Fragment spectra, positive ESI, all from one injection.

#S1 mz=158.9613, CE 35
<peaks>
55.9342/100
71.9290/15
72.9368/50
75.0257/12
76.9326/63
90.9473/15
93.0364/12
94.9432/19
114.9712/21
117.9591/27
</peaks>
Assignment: Likely iron adduct ion: FeC3H5NO3+. Observed at 499 s.

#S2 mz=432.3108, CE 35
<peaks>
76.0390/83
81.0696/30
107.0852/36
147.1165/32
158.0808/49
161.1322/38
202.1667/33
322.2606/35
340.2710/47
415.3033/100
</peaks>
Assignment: Main product ions: 161.1322 C12H17+, 158.0808 C7H12NO3+, 107.0852 C8H11+, 76.0390 C2H6NO2+. Tentative composition C26H42NO4+. Likely class: Steroids and steroid derivatives. May be an in-source fragment. Observed at 500 s.

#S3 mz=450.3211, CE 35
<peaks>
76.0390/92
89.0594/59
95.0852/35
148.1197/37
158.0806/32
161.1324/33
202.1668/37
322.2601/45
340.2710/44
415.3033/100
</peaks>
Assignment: Fragments: 161.1324 C12H17+, 158.0806 C7H12NO3+, 95.0852 C7H11+, 76.0390 C2H6NO2+. Composition C26H44NO5+; not identified further. Likely class: Steroids and steroid derivatives. Observed at 500 s.

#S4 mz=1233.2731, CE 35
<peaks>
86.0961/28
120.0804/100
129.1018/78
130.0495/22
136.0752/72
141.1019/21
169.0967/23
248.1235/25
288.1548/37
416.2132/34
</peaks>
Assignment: Small ions: 136.0752 C8H10NO+, 129.1018 C6H13N2O+, 120.0804 C8H10N+. Possible markers: 136.0752 (tyrosine immonium), 120.0804 (phenylalanine immonium). No confident formula. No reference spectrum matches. The spectrum may be mixed. Observed at 500 s.

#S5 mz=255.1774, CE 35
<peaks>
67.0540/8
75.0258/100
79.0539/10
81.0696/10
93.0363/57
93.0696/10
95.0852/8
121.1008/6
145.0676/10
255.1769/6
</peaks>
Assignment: Tentative formulas, best first: C15H27OS+ (score 0.79, explains 96%). If C15H27OS+: peaks explained: 93.0363 C3H9OS+, 75.0258 C3H7S+. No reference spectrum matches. Observed at 500 s.

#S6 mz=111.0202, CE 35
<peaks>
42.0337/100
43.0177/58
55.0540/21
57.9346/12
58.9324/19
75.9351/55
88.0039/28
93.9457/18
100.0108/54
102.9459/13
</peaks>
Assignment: Small ions: 43.0177 C2H3O+. No confident formula. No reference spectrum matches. Observed at 501 s.

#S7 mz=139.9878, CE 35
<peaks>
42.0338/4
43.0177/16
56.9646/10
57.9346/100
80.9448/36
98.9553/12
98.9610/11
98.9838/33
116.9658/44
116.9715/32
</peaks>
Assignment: Reads as inorganic or metal-containing ion. Observed at 501 s.

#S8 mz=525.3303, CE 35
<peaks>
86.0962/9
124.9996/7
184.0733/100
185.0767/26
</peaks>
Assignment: Likely the lipid PC 16:1 (C24H46NO8P, [M+NH4]+). A better scan would help confirm this. Observed at 501 s.

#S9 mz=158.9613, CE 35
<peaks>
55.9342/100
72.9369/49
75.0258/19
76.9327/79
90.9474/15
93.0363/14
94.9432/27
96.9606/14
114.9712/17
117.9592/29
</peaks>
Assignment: Likely iron adduct ion: FeC3H5NO3+. Observed at 502 s.

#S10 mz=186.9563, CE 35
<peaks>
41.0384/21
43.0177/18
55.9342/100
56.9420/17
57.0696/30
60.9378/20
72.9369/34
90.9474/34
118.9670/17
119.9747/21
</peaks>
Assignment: Reads as inorganic or metal-containing ion. Observed at 502 s.

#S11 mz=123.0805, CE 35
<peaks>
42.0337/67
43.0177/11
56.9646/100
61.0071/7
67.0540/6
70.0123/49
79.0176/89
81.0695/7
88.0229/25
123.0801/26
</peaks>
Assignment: Assigned ions: 81.0695 C6H9+, 79.0176 C5H3O+, 43.0177 C2H3O+. C8H11O+; most likely C8H10O as [M+H]+. No structure assigned. Much of the strong signal is not assigned to this ion. Observed at 502 s.

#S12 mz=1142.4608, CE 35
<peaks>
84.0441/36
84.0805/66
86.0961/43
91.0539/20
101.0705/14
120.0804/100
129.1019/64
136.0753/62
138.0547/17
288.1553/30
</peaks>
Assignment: Small ions: 129.1019 C6H13N2O+, 120.0804 C8H10N+, 84.0805 C5H10N+. Possible markers: 120.0804 (phenylalanine immonium), 84.0805 (lysine or pipecolate immonium). No confident formula. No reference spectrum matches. Observed at 503 s.

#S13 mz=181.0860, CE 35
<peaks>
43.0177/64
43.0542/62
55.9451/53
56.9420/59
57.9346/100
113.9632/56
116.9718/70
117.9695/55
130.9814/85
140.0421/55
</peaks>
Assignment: Composition C10H13O3+; not identified further. A better scan would help confirm this. Much of the strong signal is not assigned to this ion. Observed at 503 s.

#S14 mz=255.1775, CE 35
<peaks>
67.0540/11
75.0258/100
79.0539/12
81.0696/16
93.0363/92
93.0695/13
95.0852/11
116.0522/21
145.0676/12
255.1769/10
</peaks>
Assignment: Small ions: 93.0695 C7H9+, 81.0696 C6H9+, 79.0539 C6H7+. Tentative formulas, best first: C15H27OS+ (score 0.54, explains 93%). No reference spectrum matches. Observed at 504 s.

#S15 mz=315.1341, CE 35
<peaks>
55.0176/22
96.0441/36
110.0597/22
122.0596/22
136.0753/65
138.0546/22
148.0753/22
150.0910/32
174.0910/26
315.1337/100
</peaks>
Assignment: Tentative composition C17H19N2O4+. A better scan would help confirm this. Observed at 504 s.

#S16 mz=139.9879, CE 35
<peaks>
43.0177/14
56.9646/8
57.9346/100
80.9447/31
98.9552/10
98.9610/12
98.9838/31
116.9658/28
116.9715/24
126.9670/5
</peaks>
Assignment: Reads as inorganic or metal-containing ion. Observed at 504 s.

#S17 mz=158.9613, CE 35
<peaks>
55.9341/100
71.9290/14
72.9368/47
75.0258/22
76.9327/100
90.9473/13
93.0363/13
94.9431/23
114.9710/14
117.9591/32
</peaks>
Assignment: Likely iron adduct ion: FeC3H5NO3+. A better scan would help confirm this. Observed at 505 s.

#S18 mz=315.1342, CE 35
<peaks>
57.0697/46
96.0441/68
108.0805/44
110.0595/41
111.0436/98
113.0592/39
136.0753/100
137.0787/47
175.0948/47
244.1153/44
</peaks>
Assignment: Tentative composition C17H19N2O4+. A better scan would help confirm this. Observed at 506 s.

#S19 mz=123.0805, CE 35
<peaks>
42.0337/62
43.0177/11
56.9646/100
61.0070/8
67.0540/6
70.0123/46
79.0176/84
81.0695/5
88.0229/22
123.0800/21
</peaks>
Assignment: Peaks explained: 81.0695 C6H9+, 79.0176 C5H3O+, 67.0540 C5H7+, 43.0177 C2H3O+. C8H11O+; most likely C8H10O as [M+H]+. No structure assigned. Much of the strong signal is not assigned to this ion. Observed at 507 s.

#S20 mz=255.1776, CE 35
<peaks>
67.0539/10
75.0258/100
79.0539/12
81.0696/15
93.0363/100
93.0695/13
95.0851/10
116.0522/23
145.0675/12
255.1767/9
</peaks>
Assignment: Small ions: 93.0695 C7H9+, 81.0696 C6H9+, 79.0539 C6H7+. Tentative formulas, best first: C15H27OS+ (score 0.70, explains 93%). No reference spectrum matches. Observed at 507 s.

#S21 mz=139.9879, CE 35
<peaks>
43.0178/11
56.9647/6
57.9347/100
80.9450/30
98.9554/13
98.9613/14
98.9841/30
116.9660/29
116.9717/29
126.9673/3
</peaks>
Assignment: Reads as inorganic or metal-containing ion. Observed at 508 s.

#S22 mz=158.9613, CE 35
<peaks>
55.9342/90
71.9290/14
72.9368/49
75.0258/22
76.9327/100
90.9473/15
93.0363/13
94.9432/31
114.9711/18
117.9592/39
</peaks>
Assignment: Likely iron adduct ion: FeC3H5NO3+. A better scan would help confirm this. Observed at 509 s.

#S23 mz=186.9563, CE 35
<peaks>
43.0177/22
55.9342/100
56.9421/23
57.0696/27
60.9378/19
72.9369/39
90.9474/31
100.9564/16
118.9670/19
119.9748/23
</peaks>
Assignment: Reads as inorganic or metal-containing ion. Observed at 509 s.

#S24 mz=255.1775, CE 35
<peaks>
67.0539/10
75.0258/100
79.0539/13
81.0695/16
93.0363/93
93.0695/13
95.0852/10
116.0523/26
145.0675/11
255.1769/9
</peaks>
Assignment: Tentative formulas, best first: C15H27OS+ (score 0.85, explains 93%). If C15H27OS+: peaks explained: 93.0695 C7H9+, 93.0363 C3H9OS+, 81.0695 C6H9+, 75.0258 C3H7S+. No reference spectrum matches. Observed at 510 s.

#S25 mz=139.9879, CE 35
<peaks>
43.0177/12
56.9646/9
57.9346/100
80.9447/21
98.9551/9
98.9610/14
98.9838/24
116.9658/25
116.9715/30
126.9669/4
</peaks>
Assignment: Reads as inorganic or metal-containing ion. Observed at 511 s.

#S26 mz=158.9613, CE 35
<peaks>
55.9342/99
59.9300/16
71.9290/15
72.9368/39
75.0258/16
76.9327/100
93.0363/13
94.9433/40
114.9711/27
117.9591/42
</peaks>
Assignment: Likely iron adduct ion: FeC3H5NO3+. A better scan would help confirm this. Observed at 512 s.

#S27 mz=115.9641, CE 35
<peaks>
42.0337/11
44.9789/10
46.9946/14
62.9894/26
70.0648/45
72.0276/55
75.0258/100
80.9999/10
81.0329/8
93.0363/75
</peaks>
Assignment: No confident formula. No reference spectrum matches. Observed at 512 s.

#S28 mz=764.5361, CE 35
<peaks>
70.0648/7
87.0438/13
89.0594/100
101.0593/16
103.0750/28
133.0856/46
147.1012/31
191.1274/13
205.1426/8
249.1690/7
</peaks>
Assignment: Small ions: 147.1012 C7H15O3+, 133.0856 C6H13O3+, 89.0594 C4H9O2+. Possible markers: 133.0856 (polyethylene glycol unit), 89.0594 (polyethylene glycol unit). No confident formula. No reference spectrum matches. Observed at 513 s.

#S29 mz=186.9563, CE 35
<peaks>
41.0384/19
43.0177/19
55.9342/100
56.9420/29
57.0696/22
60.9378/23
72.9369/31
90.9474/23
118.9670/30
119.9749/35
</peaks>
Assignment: Reads as inorganic or metal-containing ion. Observed at 513 s.

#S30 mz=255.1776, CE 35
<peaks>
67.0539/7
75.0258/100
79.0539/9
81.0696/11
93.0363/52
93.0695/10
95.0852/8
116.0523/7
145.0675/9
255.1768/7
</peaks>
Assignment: Small ions: 93.0695 C7H9+, 81.0696 C6H9+, 79.0539 C6H7+. Tentative formulas, best first: C15H27OS+ (score 0.89, explains 95%). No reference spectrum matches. Observed at 513 s.

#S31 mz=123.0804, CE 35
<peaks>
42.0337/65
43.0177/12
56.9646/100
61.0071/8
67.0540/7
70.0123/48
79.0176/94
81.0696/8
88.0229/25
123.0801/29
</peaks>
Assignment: Main product ions: 81.0696 C6H9+, 79.0176 C5H3O+, 43.0177 C2H3O+. C8H11O+; most likely C8H10O as [M+H]+. No structure assigned. Much of the strong signal is not assigned to this ion. Observed at 514 s.

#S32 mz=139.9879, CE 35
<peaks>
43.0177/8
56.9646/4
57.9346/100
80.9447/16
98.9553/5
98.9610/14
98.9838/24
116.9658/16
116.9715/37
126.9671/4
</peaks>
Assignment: Reads as inorganic or metal-containing ion. Observed at 514 s.

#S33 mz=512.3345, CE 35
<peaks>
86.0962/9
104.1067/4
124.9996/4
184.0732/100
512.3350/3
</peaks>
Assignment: Fragments: 184.0732 C5H15NO4P+, 124.9996 C2H6O4P+, 86.0962 C5H12N+. A weak lead: LPC 16:0;O, C24H50NO8P, [M+H]+. Observed at 515 s.

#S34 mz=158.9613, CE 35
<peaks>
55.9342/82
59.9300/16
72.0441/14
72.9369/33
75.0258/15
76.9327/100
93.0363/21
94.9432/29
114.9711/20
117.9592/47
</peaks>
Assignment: Likely iron adduct ion: FeC3H5NO3+. A better scan would help confirm this. Observed at 515 s.

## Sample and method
Species: Homo sapiens
Acquired on: Thermo Orbitrap Fusion Lumos Tribrid
Run details: method: reversed-phase positive; time: day 28 after CAR T infusion; material: bone marrow serum; treatment: CD19 CAR T cell therapy; clinical group: leukemia, short-term responder to CD19 CAR T therapy; sample source: Bone marrow serum
Project: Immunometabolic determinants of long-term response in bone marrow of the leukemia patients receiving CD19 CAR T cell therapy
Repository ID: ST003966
